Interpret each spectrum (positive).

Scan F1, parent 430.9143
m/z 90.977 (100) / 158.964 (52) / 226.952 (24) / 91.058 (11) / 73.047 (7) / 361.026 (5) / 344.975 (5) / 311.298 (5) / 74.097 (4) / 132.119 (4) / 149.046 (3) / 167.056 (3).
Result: Reads as salt cluster ion (C6H6O12Na7+). RT 10.0 min.

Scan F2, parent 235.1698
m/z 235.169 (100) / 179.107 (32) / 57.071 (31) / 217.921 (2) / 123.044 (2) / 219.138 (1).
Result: Mass differences fit C4H8 to 179.107. Main product ions: 179.107 C11H15O2+, 57.071 C4H9+. Tentatively 3,5-Ditert-butyl-4-hydroxybenzaldehyde, CC(C)(C)c1cc(C=O)cc(C(C)(C)C)c1O (C15H22O2, [M+H]+). RT 10.0 min.
Candidates for C15H22O2 [M+H]+, with the chance of each: 3,5-Ditert-butyl-4-hydroxybenzaldehyde, CC(C)(C)c1cc(C=O)cc(C(C)(C)C)c1O: 0.59 | 3,5-Di-tert-butylsalicylaldehyde, CC(C)(C)c1cc(C=O)c(O)c(C(C)(C)C)c1: 0.06 | other: 0.35

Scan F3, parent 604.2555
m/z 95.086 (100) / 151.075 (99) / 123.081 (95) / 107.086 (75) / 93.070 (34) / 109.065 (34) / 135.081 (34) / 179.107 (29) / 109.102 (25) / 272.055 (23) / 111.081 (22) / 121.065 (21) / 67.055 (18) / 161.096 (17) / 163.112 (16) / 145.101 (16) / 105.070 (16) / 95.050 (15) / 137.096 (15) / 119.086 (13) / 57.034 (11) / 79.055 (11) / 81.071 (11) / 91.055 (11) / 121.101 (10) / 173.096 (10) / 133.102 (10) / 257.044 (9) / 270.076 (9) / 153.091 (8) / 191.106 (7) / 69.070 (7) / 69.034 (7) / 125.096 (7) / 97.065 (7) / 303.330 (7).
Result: Ion formula probably C34H38NO9+. RT 10.0 min.
Candidates for C34H41NO11 [M+H-2H2O]+, with the chance of each: Demethyl-desacetyl-rifamycin S, CC1=CC=CC(C)C(O)C(C)C(O)C(C)C(O)C(C)C(O)C=COC2(C)Oc3c(C)c(O)c4c(c3C2=O)C(=O)C=C(NC1=O)C4=O: 0.10 | other: 0.90

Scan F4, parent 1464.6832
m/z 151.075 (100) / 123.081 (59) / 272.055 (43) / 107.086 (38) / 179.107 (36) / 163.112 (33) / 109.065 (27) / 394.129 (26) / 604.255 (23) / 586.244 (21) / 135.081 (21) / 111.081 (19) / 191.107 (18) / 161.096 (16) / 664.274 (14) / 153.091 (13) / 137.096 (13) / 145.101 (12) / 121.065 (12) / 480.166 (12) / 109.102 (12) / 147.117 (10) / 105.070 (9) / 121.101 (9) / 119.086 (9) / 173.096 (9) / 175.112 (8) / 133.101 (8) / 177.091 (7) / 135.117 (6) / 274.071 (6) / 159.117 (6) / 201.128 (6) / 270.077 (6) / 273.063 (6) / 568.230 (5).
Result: Low-mass fragments fit 163.112 C11H15O+, 123.081 C8H11O+, 107.086 C8H11+. Formula: undetermined. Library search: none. RT 10.0 min.

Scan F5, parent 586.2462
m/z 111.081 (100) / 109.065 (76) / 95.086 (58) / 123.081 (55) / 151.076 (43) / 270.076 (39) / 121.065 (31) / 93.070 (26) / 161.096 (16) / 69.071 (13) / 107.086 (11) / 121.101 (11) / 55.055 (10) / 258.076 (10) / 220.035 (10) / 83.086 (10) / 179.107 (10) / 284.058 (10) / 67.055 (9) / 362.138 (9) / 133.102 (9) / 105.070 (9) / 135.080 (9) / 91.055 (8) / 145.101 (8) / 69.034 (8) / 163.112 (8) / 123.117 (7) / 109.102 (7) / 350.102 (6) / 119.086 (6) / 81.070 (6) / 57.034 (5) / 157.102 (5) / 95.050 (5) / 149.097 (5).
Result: Low-mass fragments fit 111.081 C7H11O+, 109.065 C7H9O+, 95.086 C7H11+. Formula: undetermined. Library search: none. RT 10.0 min.

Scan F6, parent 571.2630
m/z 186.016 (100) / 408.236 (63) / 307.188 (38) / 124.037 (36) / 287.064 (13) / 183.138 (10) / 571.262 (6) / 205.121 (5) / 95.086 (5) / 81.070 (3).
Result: Assigned ions: 408.236 C20H35NNaO6+, 186.016 C8H5NNaO3+. Tentatively Antimycin A, CCCCCCC1C(=O)OC(C)C(NC(=O)c2cccc(NC=O)c2O)C(=O)OC(C)C1OC(=O)CC(C)C (C28H40N2O9, [M+Na]+). Class: Benzene and substituted derivatives. RT 10.0 min.
Candidates for C28H40N2O9 [M+Na]+, with the chance of each: Antimycin A, CCCCCCC1C(=O)OC(C)C(NC(=O)c2cccc(NC=O)c2O)C(=O)OC(C)C1OC(=O)CC(C)C: 0.65 | Antimycin A1a, CCCCCCC1C(=O)OC(C)C(NC(=O)c2cccc(NC=O)c2O)C(=O)OC(C)C1OC(=O)C(C)CC: 0.14 | CCCCCCC1C(=O)OC(C)C(NC(=O)c2cccc(NC=O)c2O)C(=O)OC(C)C1C(C)(CC)C(=O)O: 0.03 | other: 0.18

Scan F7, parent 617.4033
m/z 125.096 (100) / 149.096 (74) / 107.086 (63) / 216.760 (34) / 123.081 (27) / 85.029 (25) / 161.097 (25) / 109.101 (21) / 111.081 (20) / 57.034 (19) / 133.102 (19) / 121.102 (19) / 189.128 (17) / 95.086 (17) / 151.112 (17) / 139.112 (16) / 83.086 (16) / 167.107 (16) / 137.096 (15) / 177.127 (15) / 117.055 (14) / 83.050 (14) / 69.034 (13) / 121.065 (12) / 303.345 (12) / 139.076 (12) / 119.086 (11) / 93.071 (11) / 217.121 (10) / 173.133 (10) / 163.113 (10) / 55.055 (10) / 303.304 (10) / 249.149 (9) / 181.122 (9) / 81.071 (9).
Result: Fragment formulas: 149.096 C10H13O+, 125.096 C8H13O+. Ion formula probably C36H57O8+. RT 10.0 min.

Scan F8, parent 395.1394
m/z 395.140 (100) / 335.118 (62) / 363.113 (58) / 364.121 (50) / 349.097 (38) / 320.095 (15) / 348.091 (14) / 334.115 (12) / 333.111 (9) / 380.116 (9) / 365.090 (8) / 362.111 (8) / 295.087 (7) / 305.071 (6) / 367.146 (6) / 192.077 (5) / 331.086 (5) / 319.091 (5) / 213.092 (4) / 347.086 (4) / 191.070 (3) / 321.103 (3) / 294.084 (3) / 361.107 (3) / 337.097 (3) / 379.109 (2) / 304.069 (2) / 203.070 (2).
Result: Mass differences fit CH4O to 363.113, C2H6O to 349.097, C2H4O2 to 335.118. Candidate ion formulas, none certain: C25H19N2O3+, score 0.57. The first would be C25H18N2O3 as [M+H]+. Assuming C25H19N2O3+: peaks explained: 363.113 C24H15N2O2+, 349.097 C23H13N2O2+, 335.118 C23H15N2O+. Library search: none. RT 10.1 min.

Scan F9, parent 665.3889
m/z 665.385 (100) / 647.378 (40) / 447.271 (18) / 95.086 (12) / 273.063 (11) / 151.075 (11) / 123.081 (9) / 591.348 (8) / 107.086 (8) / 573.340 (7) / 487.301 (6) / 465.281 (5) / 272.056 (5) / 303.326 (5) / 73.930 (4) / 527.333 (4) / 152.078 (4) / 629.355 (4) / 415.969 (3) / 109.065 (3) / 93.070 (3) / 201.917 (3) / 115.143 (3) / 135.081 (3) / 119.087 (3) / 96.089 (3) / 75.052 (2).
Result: Mass differences fit H2O to 647.378. [M+Na]+ of C34H58O11; a weak lead is 3-O-Demethylmonensin B, CC1CC(C)C(O)(CO)OC1C1CC(C)C(C2(C)CCC(C3(C)CCC4(CC(O)C(C)C(C(C)C(O)C(C)C(=O)O)O4)O3)O2)O1 or something close to it. Class: Fatty Acyls. RT 10.1 min.
Candidates for C34H58O11 [M+Na]+, with the chance of each: 3-O-Demethylmonensin B, CC1CC(C)C(O)(CO)OC1C1CC(C)C(C2(C)CCC(C3(C)CCC4(CC(O)C(C)C(C(C)C(O)C(C)C(=O)O)O4)O3)O2)O1: 0.27 | other: 0.73

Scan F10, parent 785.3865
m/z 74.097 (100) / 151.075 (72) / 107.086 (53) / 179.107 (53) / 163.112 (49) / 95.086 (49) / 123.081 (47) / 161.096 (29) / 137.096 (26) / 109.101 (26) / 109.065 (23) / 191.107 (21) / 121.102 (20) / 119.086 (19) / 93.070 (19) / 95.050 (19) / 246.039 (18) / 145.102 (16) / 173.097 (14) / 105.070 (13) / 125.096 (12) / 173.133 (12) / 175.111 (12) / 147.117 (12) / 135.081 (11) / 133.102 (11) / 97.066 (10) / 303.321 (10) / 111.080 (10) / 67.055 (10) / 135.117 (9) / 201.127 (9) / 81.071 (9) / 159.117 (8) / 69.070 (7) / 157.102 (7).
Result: [M+H]+ of C41H56N2O13; a weak lead is COC1C=COC2(C)Oc3c(C)c(O)c4c(O)c(c(CN(C)CCO)c(O)c4c3C2=O)NC(=O)C(C)=CC=CC(C)C(O)C(C)C(O)C(C)C(OC(C)=O)C1C or something close to it. RT 10.1 min.

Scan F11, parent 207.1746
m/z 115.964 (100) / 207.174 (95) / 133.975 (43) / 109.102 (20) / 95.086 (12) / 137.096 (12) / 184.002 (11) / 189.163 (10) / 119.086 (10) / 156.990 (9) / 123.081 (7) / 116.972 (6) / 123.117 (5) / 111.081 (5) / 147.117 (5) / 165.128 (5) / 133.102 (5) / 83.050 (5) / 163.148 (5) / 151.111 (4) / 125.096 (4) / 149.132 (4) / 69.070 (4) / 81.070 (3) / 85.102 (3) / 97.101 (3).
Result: Mass differences fit H2O to 189.163. Likely formula C14H22O ([M+H]+, ion C14H23O+). Some main peaks are unassigned, so the spectrum may be mixed. RT 10.1 min.

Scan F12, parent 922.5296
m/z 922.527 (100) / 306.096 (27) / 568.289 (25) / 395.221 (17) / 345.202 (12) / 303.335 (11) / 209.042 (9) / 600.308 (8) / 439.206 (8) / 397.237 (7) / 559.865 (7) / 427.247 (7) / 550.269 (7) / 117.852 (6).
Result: Fragments: 568.289 C30H43NNaO8+, 306.096 C13H17NNaO6+, 209.042 C8H10NaO5+. [M+Na]+ of C50H77NO13; a weak lead is COC1CC2CCC(C)C(O)(O2)C(=O)C(=O)N2CCCC2C(=O)OC(C(C)CC2CCC(O)C(OC)C2)CC(=O)C(C)C=C(C)C(O)C(OC)C(=O)C(C)CC(C)C=CC=CC=C1C or something close to it. RT 10.1 min.
Candidates for C50H77NO13 [M+Na]+, with the chance of each: COC1CC(CC(C)C2CC(=O)C(C)C=C(C)C(O)C(OC)C(=O)C(C)CC(C)C=CC=CC=C(C)C(O)CC3CCC(C)C(O)(O3)C(=O)C(=O)N3CCCCC3C(=O)O2)CCC1O: 0.18 | COC1CC2CCC(C)C(O)(O2)C(=O)C(=O)N2CCCCC2C(=O)OC(C(C)CC2CCC(O)C(OC)C2)CC(=O)C(C)C=C(C)C(O)C(O)C(=O)C(C)CC(C)C=CC=CC=C1C: 0.11 | COC1CC2CCC(C)C(O)(O2)C(=O)C(=O)N2CCCC2C(=O)OC(C(C)CC2CCC(O)C(OC)C2)CC(=O)C(C)C=C(C)C(O)C(OC)C(=O)C(C)CC(C)C=CC=CC=C1C: 0.10 | COC1CC2CCC(C)C(O)(O2)C(=O)C(=O)N2CCCCC2C(=O)OC(C(C)CC2CCC(O)C(O)C2)CC(=O)C(C)=CC(C)C(O)C(OC)C(=O)C(C)CC(C)C=CC=CC=C1C: 0.04 | other: 0.57

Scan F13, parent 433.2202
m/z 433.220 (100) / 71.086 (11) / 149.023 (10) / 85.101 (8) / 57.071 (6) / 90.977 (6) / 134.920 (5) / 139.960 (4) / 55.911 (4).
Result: Ion formula probably C22H34NaO7+. A better scan would help confirm this. RT 10.2 min.

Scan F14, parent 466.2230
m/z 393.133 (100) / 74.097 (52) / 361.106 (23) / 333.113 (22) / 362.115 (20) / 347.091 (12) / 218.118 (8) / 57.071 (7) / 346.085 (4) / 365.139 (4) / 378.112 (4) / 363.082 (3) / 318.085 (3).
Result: Peaks explained: 393.133 C23H21O6+, 333.113 C21H17O4+, 218.118 C13H16NO2+, 74.097 C4H12N+, 57.071 C4H9+. Likely formula C27H31NO6 ([M+H]+, ion C27H32NO6+). RT 10.2 min.

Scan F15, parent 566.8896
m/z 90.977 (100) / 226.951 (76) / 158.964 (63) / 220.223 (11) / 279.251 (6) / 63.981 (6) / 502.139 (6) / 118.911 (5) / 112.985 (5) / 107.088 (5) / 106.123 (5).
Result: Reads as inorganic or metal-containing ion. RT 10.2 min.

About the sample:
Instrument: Q Exactive HF
Preparation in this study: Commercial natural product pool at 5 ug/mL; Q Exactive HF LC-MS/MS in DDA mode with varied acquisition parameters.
Material: commercial natural products pool
Dose: 5 ug/mL
Method: DDA, MS2 resolution 15K
Data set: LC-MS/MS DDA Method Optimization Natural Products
